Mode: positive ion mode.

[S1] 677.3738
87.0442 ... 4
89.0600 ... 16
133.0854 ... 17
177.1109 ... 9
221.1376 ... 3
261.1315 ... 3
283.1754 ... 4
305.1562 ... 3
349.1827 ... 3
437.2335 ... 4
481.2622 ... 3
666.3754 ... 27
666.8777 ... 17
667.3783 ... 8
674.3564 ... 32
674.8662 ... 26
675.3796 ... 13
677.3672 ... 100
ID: Best ion formula, uncertain: C31H58NaO14+. Another ion of the same compound would help confirm this. Retention 207 s.

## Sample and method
Organism or sample type: Homo sapiens
Instrument: maXis
Study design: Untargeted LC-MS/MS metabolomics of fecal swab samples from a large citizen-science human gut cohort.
Clinical group: healthy
Extract: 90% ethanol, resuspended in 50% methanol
Material: feces
Title: AmericanGut3K dataset
